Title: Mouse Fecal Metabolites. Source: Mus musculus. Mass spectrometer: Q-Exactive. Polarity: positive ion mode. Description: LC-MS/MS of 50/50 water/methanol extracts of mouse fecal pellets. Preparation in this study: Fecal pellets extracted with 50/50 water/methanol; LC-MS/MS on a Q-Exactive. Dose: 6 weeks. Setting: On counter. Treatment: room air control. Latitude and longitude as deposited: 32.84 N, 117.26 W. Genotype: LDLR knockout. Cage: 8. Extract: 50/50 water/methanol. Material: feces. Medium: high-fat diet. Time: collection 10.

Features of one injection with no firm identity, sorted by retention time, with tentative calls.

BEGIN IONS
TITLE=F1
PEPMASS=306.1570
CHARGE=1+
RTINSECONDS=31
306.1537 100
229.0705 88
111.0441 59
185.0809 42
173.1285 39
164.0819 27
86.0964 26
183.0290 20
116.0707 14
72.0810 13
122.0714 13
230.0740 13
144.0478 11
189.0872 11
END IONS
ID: Tentative composition C13H24NO7+. This scan alone may not settle the call.
Peak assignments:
  72.0810: C4H10N+
  86.0964: C5H12N+
  111.0441: C6H7O2+ loss of C7H17NO5
  116.0707: C5H10NO2+ loss of C8H14O5
  122.0714: C8H10O+•
  164.0819: C10H12O2+•
  185.0809: C9H13O4+ loss of C4H11NO3
  229.0705: C10H13O6+ loss of C3H11NO
  306.1537: C13H24NO7+ (precursor)

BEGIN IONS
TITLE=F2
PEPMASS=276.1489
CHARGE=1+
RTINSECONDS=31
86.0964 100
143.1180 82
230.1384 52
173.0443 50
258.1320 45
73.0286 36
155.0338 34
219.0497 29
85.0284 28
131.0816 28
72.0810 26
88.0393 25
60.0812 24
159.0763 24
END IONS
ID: Small ions: 88.0393 C3H6NO2+, 86.0964 C5H12N+, 85.0284 C4H5O2+, 73.0286 C3H5O2+, 72.0810 C4H10N+, 60.0812 C3H10N+. Commonly read as 86.0964 (leucine or isoleucine immonium), 85.0284 (the acylcarnitine marker), though other structures fit.

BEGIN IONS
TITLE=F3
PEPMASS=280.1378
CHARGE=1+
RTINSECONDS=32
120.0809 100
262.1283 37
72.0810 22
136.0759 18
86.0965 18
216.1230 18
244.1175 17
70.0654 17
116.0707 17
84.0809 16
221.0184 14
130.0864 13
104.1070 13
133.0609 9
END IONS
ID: Ion C14H19N2O4+, likely [M+H]+ of C14H18N2O4; structure open. Likely class: Carboxylic acids and derivatives. The selected precursor is its M+1 isotope peak.

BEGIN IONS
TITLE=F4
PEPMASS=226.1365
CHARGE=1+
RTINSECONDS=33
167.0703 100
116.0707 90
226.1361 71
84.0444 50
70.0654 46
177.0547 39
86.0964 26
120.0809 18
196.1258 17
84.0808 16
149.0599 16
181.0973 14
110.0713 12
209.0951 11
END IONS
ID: Neutral losses: CH2O to 196.1258. Small ions: 120.0809 C8H10N+, 86.0964 C5H12N+, 84.0808 C5H10N+, 70.0654 C4H8N+. Commonly read as 120.0809 (phenylalanine immonium), 86.0964 (leucine or isoleucine immonium), 84.0808 (lysine or pipecolate immonium), though other structures fit.

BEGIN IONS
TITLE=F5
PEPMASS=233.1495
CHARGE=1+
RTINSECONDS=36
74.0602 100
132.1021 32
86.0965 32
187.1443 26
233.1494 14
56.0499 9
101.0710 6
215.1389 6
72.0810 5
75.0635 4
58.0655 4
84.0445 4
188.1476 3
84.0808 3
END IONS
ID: Ion C10H21N2O4+, likely [M+H]+ of C10H20N2O4; structure open.
Peak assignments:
  56.0499: C3H6N+ loss of C7H15NO4
  72.0810: C4H10N+ loss of C6H11NO4
  74.0602: C3H8NO+ loss of C7H13NO3
  86.0965: C5H12N+ loss of C5H9NO4
  101.0710: C4H9N2O+ loss of C6H12O3
  132.1021: C6H14NO2+ loss of C4H7NO2
  187.1443: C9H19N2O2+ loss of CH2O2
  215.1389: C10H19N2O3+ loss of H2O
  233.1494: C10H21N2O4+ (precursor)
Possible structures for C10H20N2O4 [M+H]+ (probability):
  Threonylleucine, CC(C)CC(NC(=O)C(N)C(C)O)C(=O)O: 30%
  Thr-Ile, CCC(C)C(NC(=O)C(N)C(C)O)C(=O)O: 10%
  something else: 60%

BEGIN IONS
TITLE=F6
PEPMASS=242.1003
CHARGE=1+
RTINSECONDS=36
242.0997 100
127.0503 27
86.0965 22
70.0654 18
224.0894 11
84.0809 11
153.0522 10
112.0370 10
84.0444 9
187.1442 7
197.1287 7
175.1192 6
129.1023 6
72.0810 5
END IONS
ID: The ion is C9H17NNaO5+.
Peak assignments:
  70.0654: C4H8N+ loss of C5H9NaO5
  72.0810: C4H10N+ loss of C5H7NaO5
  84.0444: C4H6NO+ loss of C5H11NaO4
  84.0809: C5H10N+ loss of C4H7NaO5
  86.0965: C5H12N+ loss of C4H5NaO5
  112.0370: C3H7NNaO2+ loss of C6H10O3
  153.0522: C6H10NaO3+ loss of C3H7NO2
  224.0894: C9H15NNaO4+ loss of H2O
  242.0997: C9H17NNaO5+ (precursor)

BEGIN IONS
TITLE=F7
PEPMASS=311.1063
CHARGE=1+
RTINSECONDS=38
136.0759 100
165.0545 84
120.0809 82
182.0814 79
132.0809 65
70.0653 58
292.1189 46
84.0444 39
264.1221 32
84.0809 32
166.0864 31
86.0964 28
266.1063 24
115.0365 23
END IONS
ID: Formula candidates: C14H19N2O4S+ (87% of fragment height). Small ions: 132.0809 C9H10N+, 120.0809 C8H10N+, 86.0964 C5H12N+, 84.0809 C5H10N+, 84.0444 C4H6NO+, 70.0653 C4H8N+. Commonly read as 120.0809 (phenylalanine immonium), 86.0964 (leucine or isoleucine immonium), 84.0809 (lysine or pipecolate immonium), though other structures fit.

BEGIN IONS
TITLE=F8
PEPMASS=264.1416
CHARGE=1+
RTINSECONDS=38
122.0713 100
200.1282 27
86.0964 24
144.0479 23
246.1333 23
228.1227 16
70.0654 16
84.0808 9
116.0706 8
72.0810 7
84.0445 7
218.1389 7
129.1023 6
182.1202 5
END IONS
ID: Tentative composition C11H22NO6+.

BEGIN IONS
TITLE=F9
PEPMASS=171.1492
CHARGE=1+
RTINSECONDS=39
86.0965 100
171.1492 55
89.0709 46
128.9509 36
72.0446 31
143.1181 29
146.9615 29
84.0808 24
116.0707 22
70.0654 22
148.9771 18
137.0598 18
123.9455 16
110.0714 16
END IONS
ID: Ion C9H19N2O+, likely [M+H]+ of C9H18N2O; structure open.
Peak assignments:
  70.0654: C4H8N+ loss of C5H11NO
  72.0446: C3H6NO+ loss of C6H13N
  84.0808: C5H10N+ loss of C4H9NO
  86.0965: C5H12N+ loss of C4H7NO
  89.0709: C3H9N2O+ loss of C6H10
  143.1181: C7H15N2O+ loss of C2H4
  171.1492: C9H19N2O+ (precursor)
Possible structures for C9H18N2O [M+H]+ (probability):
  3-Cyclohexyl-1,1-dimethylurea, CN(C)C(=O)NC1CCCCC1: 24%
  something else: 76%

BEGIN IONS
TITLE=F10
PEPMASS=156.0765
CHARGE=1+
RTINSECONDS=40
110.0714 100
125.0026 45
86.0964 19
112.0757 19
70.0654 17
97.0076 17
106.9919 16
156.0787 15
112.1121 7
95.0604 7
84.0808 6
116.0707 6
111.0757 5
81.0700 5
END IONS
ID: [M+H]+ of C6H9N3O2, probably histidine, NC(Cc1c[nH]cn1)C(=O)O. Likely class: Carboxylic acids and derivatives.
Peak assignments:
  70.0654: C4H8N+ loss of C2H2N2O2
  84.0808: C5H10N+ loss of CN2O2
  95.0604: C5H7N2+ loss of CH3NO2
  110.0714: C5H8N3+ histidine immonium
  116.0707: C5H10NO2+ loss of CN2
Possible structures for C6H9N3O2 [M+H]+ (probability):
  histidine, NC(Cc1c[nH]cn1)C(=O)O: 77%
  something else: 23%

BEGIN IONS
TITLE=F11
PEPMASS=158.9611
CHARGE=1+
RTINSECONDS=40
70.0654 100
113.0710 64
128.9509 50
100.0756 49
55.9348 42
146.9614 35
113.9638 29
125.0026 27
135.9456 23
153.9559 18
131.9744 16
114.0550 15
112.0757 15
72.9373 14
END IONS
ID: Likely iron adduct ion: FeC3H5NO3+.

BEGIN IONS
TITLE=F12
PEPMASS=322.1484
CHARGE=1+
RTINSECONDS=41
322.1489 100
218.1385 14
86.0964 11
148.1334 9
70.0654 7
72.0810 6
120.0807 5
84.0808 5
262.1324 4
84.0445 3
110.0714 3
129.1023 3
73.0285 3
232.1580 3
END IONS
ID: Ion C13H24NO8+, likely [M]+ of C13H24NO8; structure open.
Peak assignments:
  70.0654: C4H8N+
  72.0810: C4H10N+
  73.0285: C3H5O2+
  84.0445: C4H6NO+
  84.0808: C5H10N+
  86.0964: C5H12N+
  120.0807: C8H10N+
  148.1334: C7H18NO2+ loss of C6H6O6
  218.1385: C10H20NO4+ loss of C3H4O4
  322.1489: C13H24NO8+ (precursor)
Possible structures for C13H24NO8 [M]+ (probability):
  C[N+](C)(C)CCOCCOC(=O)CC(O)(CC(=O)O)C(=O)O (in silico): 15%
  something else: 85%

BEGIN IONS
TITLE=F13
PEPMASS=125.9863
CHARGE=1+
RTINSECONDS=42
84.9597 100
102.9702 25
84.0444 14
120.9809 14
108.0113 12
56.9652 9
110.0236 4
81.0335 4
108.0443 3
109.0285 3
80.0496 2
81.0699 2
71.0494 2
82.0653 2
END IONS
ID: Likely calcium adduct ion: CaC3H4NO2+.

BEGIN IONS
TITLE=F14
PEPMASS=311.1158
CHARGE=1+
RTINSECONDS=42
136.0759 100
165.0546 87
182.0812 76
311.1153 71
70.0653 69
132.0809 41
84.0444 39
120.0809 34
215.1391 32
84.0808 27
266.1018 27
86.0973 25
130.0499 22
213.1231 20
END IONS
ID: Tentative composition C11H20NO9+. The selected precursor is its M+1 isotope peak.

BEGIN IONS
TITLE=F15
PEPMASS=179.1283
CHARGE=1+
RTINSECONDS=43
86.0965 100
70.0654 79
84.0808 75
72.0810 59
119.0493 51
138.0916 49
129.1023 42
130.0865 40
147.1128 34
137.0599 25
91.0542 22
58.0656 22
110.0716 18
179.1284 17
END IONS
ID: Small ions: 86.0965 C5H12N+, 84.0808 C5H10N+, 72.0810 C4H10N+, 70.0654 C4H8N+, 58.0656 C3H8N+. Commonly read as 86.0965 (leucine or isoleucine immonium), 84.0808 (lysine or pipecolate immonium), 70.0654 (proline immonium), though other structures fit.

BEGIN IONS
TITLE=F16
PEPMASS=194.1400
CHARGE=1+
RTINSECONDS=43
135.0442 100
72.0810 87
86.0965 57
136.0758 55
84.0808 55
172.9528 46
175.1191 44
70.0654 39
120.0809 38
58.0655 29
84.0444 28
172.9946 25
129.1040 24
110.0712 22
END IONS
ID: Small ions: 120.0809 C8H10N+, 86.0965 C5H12N+, 72.0810 C4H10N+, 58.0655 C3H8N+. Commonly read as 120.0809 (phenylalanine immonium), 86.0965 (leucine or isoleucine immonium), though other structures fit.

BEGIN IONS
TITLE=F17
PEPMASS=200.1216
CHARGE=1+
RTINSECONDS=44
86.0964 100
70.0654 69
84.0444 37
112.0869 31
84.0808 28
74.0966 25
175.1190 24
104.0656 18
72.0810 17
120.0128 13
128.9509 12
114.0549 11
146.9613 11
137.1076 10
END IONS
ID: Small ions: 137.1076 C8H13N2+, 86.0964 C5H12N+, 84.0808 C5H10N+, 74.0966 C4H12N+, 72.0810 C4H10N+, 70.0654 C4H8N+. Commonly read as 86.0964 (leucine or isoleucine immonium), 84.0808 (lysine or pipecolate immonium), 70.0654 (proline immonium), though other structures fit.

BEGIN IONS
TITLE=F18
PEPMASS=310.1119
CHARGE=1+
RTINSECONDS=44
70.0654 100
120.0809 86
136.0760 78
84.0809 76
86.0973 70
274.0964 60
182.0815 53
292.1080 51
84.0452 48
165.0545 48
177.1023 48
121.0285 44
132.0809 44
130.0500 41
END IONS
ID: Ion C11H20NO9+, likely [M+H]+ of C11H19NO9; structure open. This scan alone may not settle the call.
Peak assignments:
  70.0654: C4H8N+
  84.0452: C4H6NO+
  84.0809: C5H10N+
  86.0973: C5H12N+
  120.0809: C8H10N+ loss of C3H10O9
  121.0285: C7H5O2+ loss of C4H15NO7
  130.0500: C5H8NO3+ loss of C6H12O6
  132.0809: C9H10N+ loss of C2H10O9
  136.0760: C8H10NO+ loss of C3H10O8
  165.0545: C9H9O3+ loss of C2H11NO6
  182.0815: C9H12NO3+ loss of C2H8O6
Possible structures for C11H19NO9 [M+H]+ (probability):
  N-acetylneuraminate, CC(=O)NC1C(O)CC(O)(C(=O)O)OC1C(O)C(O)CO: 28%
  Aceneuramic acid, CC(=O)NC(C(O)CC(=O)C(=O)O)C(O)C(O)C(O)CO: 19%
  CC(=O)NC(C(O)C(O)CO)C1OC(O)(C(=O)O)CC1O: 13%
  CC(=O)NC1C(O)CC2(OC1C(O)C(O)CO)OC2(O)O: 5%
  CC(=O)NC1C(O)CC(O)(C(=O)O)OC(C(O)CO)C1O: 4%
  something else: 31%

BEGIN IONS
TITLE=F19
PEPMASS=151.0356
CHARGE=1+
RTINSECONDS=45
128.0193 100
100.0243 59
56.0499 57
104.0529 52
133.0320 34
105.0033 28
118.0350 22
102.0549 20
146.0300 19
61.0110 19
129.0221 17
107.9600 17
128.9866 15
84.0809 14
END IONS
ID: Likely magnesium adduct ion: MgC5H7N2O2+. This scan alone may not settle the call.

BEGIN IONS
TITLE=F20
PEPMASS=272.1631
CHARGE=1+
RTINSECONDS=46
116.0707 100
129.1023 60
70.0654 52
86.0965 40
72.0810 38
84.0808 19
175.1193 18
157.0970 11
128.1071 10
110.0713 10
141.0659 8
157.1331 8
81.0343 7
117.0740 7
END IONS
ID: Small ions: 116.0707 C5H10NO2+, 86.0965 C5H12N+, 84.0808 C5H10N+, 81.0343 C5H5O+, 72.0810 C4H10N+, 70.0654 C4H8N+. Commonly read as 86.0965 (leucine or isoleucine immonium), 84.0808 (lysine or pipecolate immonium), 70.0654 (proline immonium), though other structures fit.

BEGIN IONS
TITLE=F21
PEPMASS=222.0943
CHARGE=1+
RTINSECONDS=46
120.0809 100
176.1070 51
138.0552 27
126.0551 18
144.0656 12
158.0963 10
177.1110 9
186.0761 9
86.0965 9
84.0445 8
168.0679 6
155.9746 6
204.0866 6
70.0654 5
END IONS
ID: Formula candidates: C12H16NOS+ (55% of fragment height). Small ions: 158.0963 C11H12N+, 120.0809 C8H10N+, 84.0445 C4H6NO+. Commonly read as 120.0809 (phenylalanine immonium), though other structures fit.

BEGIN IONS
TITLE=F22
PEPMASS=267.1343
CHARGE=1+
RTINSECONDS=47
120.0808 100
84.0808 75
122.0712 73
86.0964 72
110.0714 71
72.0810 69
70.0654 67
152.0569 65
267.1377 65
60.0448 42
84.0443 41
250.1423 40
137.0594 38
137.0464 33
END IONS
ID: Small ions: 120.0808 C8H10N+, 86.0964 C5H12N+, 84.0808 C5H10N+, 84.0443 C4H6NO+, 72.0810 C4H10N+, 70.0654 C4H8N+, 60.0448 C2H6NO+. Commonly read as 120.0808 (phenylalanine immonium), 86.0964 (leucine or isoleucine immonium), 84.0808 (lysine or pipecolate immonium), though other structures fit.

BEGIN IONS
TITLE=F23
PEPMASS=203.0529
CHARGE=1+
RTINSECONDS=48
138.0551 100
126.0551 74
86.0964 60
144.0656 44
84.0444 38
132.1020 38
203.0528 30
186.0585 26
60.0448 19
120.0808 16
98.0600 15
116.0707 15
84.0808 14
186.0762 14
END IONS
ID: Small ions: 84.0444 C4H6NO+, 60.0448 C2H6NO+. Commonly read as 84.0444 (glutamate or glutamine fragment), though other structures fit.

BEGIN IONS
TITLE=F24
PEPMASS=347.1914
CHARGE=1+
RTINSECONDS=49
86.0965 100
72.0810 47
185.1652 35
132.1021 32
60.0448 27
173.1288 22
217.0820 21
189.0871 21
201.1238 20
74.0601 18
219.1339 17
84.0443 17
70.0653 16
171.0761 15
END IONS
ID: [M+H]+ of C14H26N4O6; a weak lead is Ser-Gln-Ile, CCC(C)C(NC(=O)C(CCC(N)=O)NC(=O)C(N)CO)C(=O)O or something close to it.
Peak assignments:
  60.0448: C2H6NO+
  70.0653: C4H8N+
  72.0810: C4H10N+
  74.0601: C3H8NO+
  84.0443: C4H6NO+
  86.0965: C5H12N+
  132.1021: C6H14NO2+
  171.0761: C7H11N2O3+ loss of C7H16N2O3
  173.1288: C8H17N2O2+ loss of C6H10N2O4
  185.1652: C10H21N2O+ loss of C4H6N2O5
  189.0871: C7H13N2O4+ loss of C7H14N2O2
  201.1238: C9H17N2O3+ loss of C5H10N2O3
  217.0820: C8H13N2O5+ loss of C6H14N2O
  219.1339: C9H19N2O4+ loss of C5H8N2O2
Possible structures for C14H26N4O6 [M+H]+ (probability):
  Ser-Gln-Ile, CCC(C)C(NC(=O)C(CCC(N)=O)NC(=O)C(N)CO)C(=O)O: 12%
  Gln-Ser-Ile, CCC(C)C(NC(=O)C(CO)NC(=O)C(N)CCC(N)=O)C(=O)O: 5%
  Ser-Gln-Leu, CC(C)CC(NC(=O)C(CCC(N)=O)NC(=O)C(N)CO)C(=O)O: 4%
  Gln-Ser-Leu, CC(C)CC(NC(=O)C(CO)NC(=O)C(N)CCC(N)=O)C(=O)O: 3%
  something else: 76%

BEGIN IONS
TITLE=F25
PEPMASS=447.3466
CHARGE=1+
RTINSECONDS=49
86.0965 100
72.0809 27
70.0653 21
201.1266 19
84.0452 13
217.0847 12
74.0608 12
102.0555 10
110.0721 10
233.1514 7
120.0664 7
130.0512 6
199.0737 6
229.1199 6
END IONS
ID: Small ions: 102.0555 C4H8NO2+, 86.0965 C5H12N+, 84.0452 C4H6NO+, 74.0608 C3H8NO+, 72.0809 C4H10N+, 70.0653 C4H8N+. Commonly read as 86.0965 (leucine or isoleucine immonium), 70.0653 (proline immonium), though other structures fit.

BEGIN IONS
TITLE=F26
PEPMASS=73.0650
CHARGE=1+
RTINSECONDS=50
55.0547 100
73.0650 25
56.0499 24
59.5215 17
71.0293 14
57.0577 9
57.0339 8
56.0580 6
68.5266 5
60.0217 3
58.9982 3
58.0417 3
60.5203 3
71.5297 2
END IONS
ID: Ion C4H9O+, likely [M+H]+ of C4H8O; structure open. Likely class: Organooxygen compounds.
Peak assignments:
  55.0547: C4H7+ loss of H2O
  57.0339: C3H5O+ loss of CH4
  73.0650: C4H9O+ (precursor)
Possible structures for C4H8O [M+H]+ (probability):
  2-methylpropanal, CC(C)C=O: 39%
  Butanone, CCC(C)=O: 11%
  something else: 50%

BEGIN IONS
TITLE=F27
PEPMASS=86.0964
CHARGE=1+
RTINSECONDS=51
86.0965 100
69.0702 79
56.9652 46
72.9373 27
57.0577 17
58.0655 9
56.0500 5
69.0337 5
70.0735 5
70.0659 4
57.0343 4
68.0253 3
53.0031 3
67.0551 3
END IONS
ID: Ion C5H12N+, likely [M+H]+ of C5H11N; structure open.
Peak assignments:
  56.0500: C3H6N+ loss of C2H6
  58.0655: C3H8N+ loss of C2H4
  69.0702: C5H9+ loss of NH3
  70.0659: C4H8N+ loss of CH4
  86.0965: C5H12N+ (precursor)
Possible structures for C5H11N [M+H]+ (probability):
  Piperidine, C1CCNCC1: 8%
  pentan-2-imine, CCCC(C)=N: 7%
  something else: 85%

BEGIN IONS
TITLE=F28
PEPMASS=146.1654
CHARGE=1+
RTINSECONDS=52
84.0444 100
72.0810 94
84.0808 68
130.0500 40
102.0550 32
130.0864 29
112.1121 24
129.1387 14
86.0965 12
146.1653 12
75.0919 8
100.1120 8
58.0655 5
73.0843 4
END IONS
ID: The ion is C7H20N3+. Much of the strong signal is not assigned to this ion.

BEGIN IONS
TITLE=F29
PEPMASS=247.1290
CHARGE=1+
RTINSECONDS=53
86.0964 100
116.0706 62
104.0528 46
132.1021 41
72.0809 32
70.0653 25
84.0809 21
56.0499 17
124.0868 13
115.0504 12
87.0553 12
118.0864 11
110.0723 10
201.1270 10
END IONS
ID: [M+H]+ of C10H18N2O5; a weak lead is Asp-Ile, CCC(C)C(NC(=O)C(N)CC(=O)O)C(=O)O or something close to it. Likely class: Carboxylic acids and derivatives.
Peak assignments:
  56.0499: C3H6N+ loss of C7H13NO5
  70.0653: C4H8N+ loss of C6H11NO5
  72.0809: C4H10N+ loss of C6H9NO5
  84.0809: C5H10N+ loss of C5H9NO5
  86.0964: C5H12N+ loss of C5H7NO5
  87.0553: C3H7N2O+ loss of C7H12O4
  115.0504: C4H7N2O2+ loss of C6H12O3
  116.0706: C5H10NO2+ loss of C5H9NO3
  118.0864: C5H12NO2+ loss of C5H7NO3
  132.1021: C6H14NO2+ loss of C4H5NO3
Possible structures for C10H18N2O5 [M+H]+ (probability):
  Asp-Ile, CCC(C)C(NC(=O)C(N)CC(=O)O)C(=O)O: 60%
  aspartylleucine, CC(C)CC(NC(=O)C(N)CC(=O)O)C(=O)O: 11%
  something else: 29%
